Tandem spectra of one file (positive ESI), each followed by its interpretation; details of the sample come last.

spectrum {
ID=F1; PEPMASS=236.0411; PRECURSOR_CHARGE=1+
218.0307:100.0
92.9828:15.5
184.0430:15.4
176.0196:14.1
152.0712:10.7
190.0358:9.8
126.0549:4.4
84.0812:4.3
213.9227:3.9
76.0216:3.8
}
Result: Best ion formula, uncertain: C8H14NO3S2+. Estimated probability 0.83. Elutes at 2.3 min.
Annotated peaks: 84.0812: C5H10N+; 92.9828: C2H5S2+; 126.0549: C6H8NO2+; 152.0712: C8H10NO2+ (H4OS2 lost); 176.0196: C6H10NOS2+ (C2H4O2 lost); 184.0430: C8H10NO2S+ (H4OS lost); 190.0358: C7H12NOS2+ (CH2O2 lost); 218.0307: C8H12NO2S2+ (H2O lost)

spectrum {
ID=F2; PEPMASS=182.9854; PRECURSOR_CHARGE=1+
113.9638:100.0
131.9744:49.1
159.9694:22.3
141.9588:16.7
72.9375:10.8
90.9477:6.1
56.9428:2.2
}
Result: Likely inorganic or metal-containing ion. Estimated probability 0.80. Elutes at 2.3 min.

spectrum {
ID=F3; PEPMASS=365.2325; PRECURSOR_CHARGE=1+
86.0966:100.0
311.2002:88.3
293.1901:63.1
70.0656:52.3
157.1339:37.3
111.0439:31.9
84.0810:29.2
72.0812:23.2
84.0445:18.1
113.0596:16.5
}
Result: Mass differences fit 3 H2O to 311.2002. Fragments with one fitting formula: 157.1339 C8H17N2O+, 113.0596 C6H9O2+, 111.0439 C6H7O2+, 86.0966 C5H12N+, 84.0810 C5H10N+, 84.0445 C4H6NO+, 72.0812 C4H10N+, 70.0656 C4H8N+. Formula: undetermined. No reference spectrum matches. Elutes at 2.3 min.
